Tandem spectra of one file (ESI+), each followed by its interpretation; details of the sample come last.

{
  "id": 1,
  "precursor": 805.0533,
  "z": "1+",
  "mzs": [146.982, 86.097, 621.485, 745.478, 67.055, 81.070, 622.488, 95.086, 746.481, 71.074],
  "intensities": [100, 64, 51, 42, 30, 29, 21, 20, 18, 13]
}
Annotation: Small ions: 95.086 C7H11+, 86.097 C5H12N+, 81.070 C6H9+, 67.055 C5H7+. No confident formula. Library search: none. The spectrum may be mixed. Elutes at 9.0 min. Collision energy 40.

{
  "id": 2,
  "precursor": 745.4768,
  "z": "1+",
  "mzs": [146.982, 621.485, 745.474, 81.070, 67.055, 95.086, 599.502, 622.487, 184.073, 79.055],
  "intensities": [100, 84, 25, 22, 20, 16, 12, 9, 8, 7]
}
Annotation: Small ions: 95.086 C7H11+, 81.070 C6H9+, 79.055 C6H7+, 67.055 C5H7+. No confident formula. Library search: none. Elutes at 8.9 min. Collision energy 40.

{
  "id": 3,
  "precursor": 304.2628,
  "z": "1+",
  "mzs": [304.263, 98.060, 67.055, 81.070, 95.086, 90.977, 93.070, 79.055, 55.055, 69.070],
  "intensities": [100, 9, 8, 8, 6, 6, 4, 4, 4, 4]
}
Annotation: Ion formula probably C20H34NO+. This ion alone may not settle the call. Confidence 0.86. Elutes at 9.0 min. Collision energy 40.
Peak assignments: 55.055 = C4H7+ | 67.055 = C5H7+ | 69.070 = C5H9+ | 79.055 = C6H7+ | 81.070 = C6H9+ | 93.070 = C7H9+ | 95.086 = C7H11+ | 98.060 = C5H8NO+ | 304.263 = C20H34NO+ (precursor)

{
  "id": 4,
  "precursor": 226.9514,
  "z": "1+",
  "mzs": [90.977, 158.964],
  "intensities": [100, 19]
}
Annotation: Probably not a sample metabolite as such: salt cluster ion, C3HO4F3Na3+. Confidence 0.97. Elutes at 9.0 min. Collision energy 40.

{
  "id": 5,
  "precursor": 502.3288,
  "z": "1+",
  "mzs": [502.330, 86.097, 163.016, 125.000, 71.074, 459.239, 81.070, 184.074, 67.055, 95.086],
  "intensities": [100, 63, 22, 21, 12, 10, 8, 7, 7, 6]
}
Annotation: C26H49NO6P+; most likely C26H48NO6P as [M+H]+. No structure assigned. Class: Glycerophospholipids. Confidence 0.72. Elutes at 8.9 min. Collision energy 40.
Peak assignments: 67.055 = C5H7+ | 81.070 = C6H9+ | 86.097 = C5H12N+ | 95.086 = C7H11+ | 125.000 = C2H6O4P+ | 163.016 = C5H8O4P+ | 184.074 = C5H15NO4P+ | 502.330 = C26H49NO6P+ (precursor)

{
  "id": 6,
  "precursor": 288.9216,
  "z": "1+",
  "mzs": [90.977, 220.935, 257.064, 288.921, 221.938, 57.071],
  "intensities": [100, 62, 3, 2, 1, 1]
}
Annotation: Reads as inorganic or metal-containing ion. Confidence 0.80. The spectrum may be mixed. Elutes at 9.0 min. Collision energy 40.

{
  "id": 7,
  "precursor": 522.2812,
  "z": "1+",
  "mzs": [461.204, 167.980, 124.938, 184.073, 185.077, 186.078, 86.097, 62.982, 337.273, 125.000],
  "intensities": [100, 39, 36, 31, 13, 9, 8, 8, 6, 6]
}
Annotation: Ion formula probably C24H45NO9P+. This ion alone may not settle the call. Some main peaks are unassigned, so the spectrum may be mixed. The spectrum may be mixed. Elutes at 9.0 min. Collision energy 40.

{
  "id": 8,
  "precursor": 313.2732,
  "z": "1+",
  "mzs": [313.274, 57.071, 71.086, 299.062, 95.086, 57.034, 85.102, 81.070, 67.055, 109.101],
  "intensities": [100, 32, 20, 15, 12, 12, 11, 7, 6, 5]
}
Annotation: Probably MG 16:0, C19H38O4, as [M+H-H2O]+. Confidence 0.74. Elutes at 9.0 min. Collision energy 40.
Peak assignments: 57.034 = C3H5O+ | 57.071 = C4H9+ | 67.055 = C5H7+ | 71.086 = C5H11+ | 81.070 = C6H9+ | 85.102 = C6H13+ | 95.086 = C7H11+ | 109.101 = C8H13+ | 313.274 = C19H37O3+ (precursor)

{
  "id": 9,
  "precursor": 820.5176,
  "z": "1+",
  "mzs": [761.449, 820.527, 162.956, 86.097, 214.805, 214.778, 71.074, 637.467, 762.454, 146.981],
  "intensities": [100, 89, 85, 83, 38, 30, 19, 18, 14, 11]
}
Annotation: Small ions: 86.097 C5H12N+. No confident formula. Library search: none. Elutes at 9.0 min. Collision energy 40.

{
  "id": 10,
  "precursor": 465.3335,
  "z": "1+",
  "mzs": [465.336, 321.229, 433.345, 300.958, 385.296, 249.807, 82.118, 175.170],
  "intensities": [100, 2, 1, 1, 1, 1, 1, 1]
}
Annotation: Composition C29H46NaO3+; not identified further. This ion alone may not settle the call. Elutes at 9.0 min. Collision energy 40.

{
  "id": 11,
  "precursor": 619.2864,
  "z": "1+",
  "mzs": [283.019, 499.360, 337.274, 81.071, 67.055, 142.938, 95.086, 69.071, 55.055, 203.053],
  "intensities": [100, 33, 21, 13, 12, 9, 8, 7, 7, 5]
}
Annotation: A weak lead: LPI 18:2, C27H49O12P, [M+Na]+. This scan alone may not settle the call. Confidence 0.52. The spectrum may be mixed. Elutes at 9.0 min. Collision energy 40.
Peak assignments: 55.055 = C4H7+ | 67.055 = C5H7+ | 69.071 = C5H9+ | 81.071 = C6H9+ | 95.086 = C7H11+ | 203.053 = C6H12NaO6+ | 283.019 = C6H13NaO9P+ | 337.274 = C21H37O3+

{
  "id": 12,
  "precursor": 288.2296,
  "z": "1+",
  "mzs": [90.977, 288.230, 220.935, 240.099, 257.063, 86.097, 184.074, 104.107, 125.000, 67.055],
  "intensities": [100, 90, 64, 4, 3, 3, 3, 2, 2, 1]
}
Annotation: Composition C17H31NNaO+; not identified further. This ion alone may not settle the call. Some main peaks are unassigned, so the spectrum may be mixed. Elutes at 9.0 min. Collision energy 40.

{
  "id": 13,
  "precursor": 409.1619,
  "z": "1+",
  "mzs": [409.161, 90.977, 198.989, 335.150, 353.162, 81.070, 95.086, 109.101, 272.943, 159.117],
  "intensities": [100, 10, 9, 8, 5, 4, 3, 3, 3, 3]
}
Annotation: Small ions: 159.117 C12H15+, 109.101 C8H13+, 95.086 C7H11+, 81.070 C6H9+. No confident formula. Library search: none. The spectrum may be mixed. Elutes at 8.9 min. Collision energy 40.

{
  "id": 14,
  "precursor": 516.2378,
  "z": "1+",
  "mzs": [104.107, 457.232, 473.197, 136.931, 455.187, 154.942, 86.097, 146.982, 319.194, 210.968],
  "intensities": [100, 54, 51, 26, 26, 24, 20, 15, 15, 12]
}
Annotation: Small ions: 104.107 C5H14NO+, 86.097 C5H12N+. No confident formula. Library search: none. The spectrum may be mixed. Elutes at 9.0 min. Collision energy 40.

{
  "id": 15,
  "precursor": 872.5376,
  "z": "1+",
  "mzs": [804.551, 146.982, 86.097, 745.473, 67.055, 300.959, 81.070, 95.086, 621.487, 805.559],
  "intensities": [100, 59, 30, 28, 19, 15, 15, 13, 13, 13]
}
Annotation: Small ions: 95.086 C7H11+, 86.097 C5H12N+, 81.070 C6H9+, 67.055 C5H7+. No confident formula. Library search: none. Elutes at 9.0 min. Collision energy 40.

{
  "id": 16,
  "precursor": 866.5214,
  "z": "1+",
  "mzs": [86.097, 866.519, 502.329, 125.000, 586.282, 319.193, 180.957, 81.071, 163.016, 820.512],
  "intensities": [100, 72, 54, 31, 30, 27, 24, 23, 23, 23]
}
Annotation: Small ions: 86.097 C5H12N+, 81.071 C6H9+. No confident formula. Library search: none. Elutes at 9.0 min. Collision energy 40.

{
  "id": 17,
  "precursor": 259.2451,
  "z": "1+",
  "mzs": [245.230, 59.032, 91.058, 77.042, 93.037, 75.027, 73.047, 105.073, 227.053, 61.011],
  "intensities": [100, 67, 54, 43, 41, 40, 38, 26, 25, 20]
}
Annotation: No confident formula. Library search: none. Elutes at 8.9 min. Collision energy 40.

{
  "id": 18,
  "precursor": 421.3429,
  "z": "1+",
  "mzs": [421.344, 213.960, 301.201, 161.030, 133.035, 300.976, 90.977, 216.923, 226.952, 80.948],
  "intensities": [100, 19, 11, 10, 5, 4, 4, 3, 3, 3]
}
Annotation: Ion formula probably C28H46NaO+. This ion alone may not settle the call. Elutes at 8.9 min. Collision energy 40.

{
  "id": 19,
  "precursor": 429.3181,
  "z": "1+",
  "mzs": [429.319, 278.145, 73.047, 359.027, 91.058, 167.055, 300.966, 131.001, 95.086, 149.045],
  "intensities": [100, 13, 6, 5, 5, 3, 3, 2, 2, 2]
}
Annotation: Reads as siloxane background ion. Confidence 0.95. Elutes at 9.0 min. Collision energy 40.

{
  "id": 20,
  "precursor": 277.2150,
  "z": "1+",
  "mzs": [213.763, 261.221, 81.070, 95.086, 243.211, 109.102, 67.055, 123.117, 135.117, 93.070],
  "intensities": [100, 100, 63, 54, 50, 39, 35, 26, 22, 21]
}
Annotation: Ion formula probably C18H29O2+. Confidence 0.79. The spectrum may be mixed. Elutes at 8.9 min. Collision energy 40.
Peak assignments: 67.055 = C5H7+ | 81.070 = C6H9+ | 93.070 = C7H9+ | 95.086 = C7H11+ | 109.102 = C8H13+ | 123.117 = C9H15+ | 135.117 = C10H15+

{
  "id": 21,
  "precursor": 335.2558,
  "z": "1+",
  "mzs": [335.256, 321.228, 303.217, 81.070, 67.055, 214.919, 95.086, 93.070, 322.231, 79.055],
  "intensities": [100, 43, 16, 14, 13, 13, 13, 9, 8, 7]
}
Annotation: Composition C19H36NaO3+; not identified further. This ion alone may not settle the call. Elutes at 8.9 min. Collision energy 40.

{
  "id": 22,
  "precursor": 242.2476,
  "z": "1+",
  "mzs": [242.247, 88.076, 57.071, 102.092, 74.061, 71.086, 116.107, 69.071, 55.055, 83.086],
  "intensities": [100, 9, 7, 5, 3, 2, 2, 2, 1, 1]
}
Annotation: Tentatively Pentadecanamide, CCCCCCCCCCCCCCC(N)=O or a related isomer (C15H31NO, [M+H]+). Confidence 0.52. Elutes at 9.0 min. Collision energy 40.
Peak assignments: 55.055 = C4H7+ | 57.071 = C4H9+ | 69.071 = C5H9+ | 71.086 = C5H11+ | 74.061 = C3H8NO+ | 83.086 = C6H11+ | 88.076 = C4H10NO+ | 102.092 = C5H12NO+ | 116.107 = C6H14NO+ | 242.247 = C15H32NO+ (precursor)
Chance of each structure for C15H31NO [M+H]+: Pentadecanamide, CCCCCCCCCCCCCCC(N)=O, p=29% | none of these, p=71%

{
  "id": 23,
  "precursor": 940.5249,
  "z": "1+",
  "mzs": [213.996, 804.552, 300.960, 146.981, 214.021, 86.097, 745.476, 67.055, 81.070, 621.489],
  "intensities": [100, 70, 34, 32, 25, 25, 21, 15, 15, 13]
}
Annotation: Small ions: 86.097 C5H12N+, 81.070 C6H9+, 67.055 C5H7+. No confident formula. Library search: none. Elutes at 9.0 min. Collision energy 40.

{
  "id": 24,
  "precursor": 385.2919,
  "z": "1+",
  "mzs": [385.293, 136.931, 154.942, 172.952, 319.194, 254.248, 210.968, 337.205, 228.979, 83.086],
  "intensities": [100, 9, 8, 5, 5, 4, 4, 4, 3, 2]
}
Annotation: Small ions: 83.086 C6H11+. No confident formula. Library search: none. The spectrum may be mixed. Elutes at 9.0 min. Collision energy 40.

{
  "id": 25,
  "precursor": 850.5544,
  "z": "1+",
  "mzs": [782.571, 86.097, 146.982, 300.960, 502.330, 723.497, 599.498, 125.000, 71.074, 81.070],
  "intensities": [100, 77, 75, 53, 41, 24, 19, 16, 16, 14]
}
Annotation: Small ions: 86.097 C5H12N+, 81.070 C6H9+. No confident formula. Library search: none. Elutes at 8.9 min. Collision energy 40.

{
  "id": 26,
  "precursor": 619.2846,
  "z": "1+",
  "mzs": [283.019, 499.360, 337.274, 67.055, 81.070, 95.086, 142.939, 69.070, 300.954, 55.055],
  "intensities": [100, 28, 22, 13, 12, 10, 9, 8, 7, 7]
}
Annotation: A weak lead: LPI 18:2, C27H49O12P, [M+Na]+. Confidence 0.53. Elutes at 9.0 min. Collision energy 40.
Peak assignments: 55.055 = C4H7+ | 67.055 = C5H7+ | 69.070 = C5H9+ | 81.070 = C6H9+ | 95.086 = C7H11+ | 283.019 = C6H13NaO9P+

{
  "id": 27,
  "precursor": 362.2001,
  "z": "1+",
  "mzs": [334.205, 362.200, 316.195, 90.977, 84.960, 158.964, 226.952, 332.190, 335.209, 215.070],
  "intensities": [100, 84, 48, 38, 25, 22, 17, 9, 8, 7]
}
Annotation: Probably not a sample metabolite as such: calcium adduct ion, CaC16H35N2O2Cl+. Confidence 0.57. Elutes at 8.9 min. Collision energy 40.

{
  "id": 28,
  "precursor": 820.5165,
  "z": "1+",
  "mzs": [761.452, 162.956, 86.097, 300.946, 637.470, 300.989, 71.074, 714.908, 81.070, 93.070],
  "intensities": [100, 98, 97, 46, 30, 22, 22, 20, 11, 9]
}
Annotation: Small ions: 93.070 C7H9+, 86.097 C5H12N+, 81.070 C6H9+. No confident formula. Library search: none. Elutes at 9.0 min. Collision energy 40.

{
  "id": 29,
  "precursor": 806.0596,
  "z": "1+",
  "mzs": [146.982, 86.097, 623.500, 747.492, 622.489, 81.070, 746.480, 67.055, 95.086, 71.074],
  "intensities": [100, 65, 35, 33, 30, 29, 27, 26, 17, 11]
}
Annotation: Small ions: 95.086 C7H11+, 86.097 C5H12N+, 81.070 C6H9+, 67.055 C5H7+. No confident formula. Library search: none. The spectrum may be mixed. Elutes at 9.0 min. Collision energy 40.

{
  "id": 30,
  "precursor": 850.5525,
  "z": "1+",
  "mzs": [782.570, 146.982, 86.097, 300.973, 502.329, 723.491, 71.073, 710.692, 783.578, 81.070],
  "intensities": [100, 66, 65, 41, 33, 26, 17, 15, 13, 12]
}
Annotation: Small ions: 86.097 C5H12N+, 81.070 C6H9+. No confident formula. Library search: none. Elutes at 9.0 min. Collision energy 40.

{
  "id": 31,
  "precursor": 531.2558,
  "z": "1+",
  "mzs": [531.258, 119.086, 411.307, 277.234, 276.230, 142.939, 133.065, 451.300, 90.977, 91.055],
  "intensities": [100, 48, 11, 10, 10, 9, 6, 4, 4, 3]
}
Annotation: Small ions: 119.086 C9H11+, 91.055 C7H7+. No confident formula. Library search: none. Elutes at 8.9 min. Collision energy 40.

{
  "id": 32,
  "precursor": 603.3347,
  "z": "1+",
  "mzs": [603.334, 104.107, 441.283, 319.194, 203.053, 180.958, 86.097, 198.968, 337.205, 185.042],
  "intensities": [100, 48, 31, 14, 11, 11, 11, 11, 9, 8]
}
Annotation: Losses from the precursor: C6H10O5 to 441.283. Small ions: 104.107 C5H14NO+, 86.097 C5H12N+. No confident formula. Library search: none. Elutes at 9.0 min. Collision energy 40.

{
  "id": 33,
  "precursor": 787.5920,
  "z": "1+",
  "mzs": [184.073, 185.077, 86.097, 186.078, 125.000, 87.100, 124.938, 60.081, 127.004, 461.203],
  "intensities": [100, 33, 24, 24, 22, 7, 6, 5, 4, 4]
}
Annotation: Small ions: 86.097 C5H12N+, 60.081 C3H10N+. No confident formula. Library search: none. Elutes at 8.9 min. Collision energy 40.

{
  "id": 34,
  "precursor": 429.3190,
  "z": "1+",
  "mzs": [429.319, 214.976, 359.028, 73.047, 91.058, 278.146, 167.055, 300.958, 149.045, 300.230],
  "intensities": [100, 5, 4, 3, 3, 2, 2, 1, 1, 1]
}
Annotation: Reads as siloxane background ion. Confidence 0.95. Elutes at 8.9 min. Collision energy 40.

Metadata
Organism: Triticum aestivum
MS platform: Thermo Q Exactive HF-X Orbitrap
Strain: Zhengmai 7698
Material: grain
Extract: 80% methanol
Method: positive polarity, C18
Sample metadata: cultivar: ZM7698; sample source: wheat grains
Project: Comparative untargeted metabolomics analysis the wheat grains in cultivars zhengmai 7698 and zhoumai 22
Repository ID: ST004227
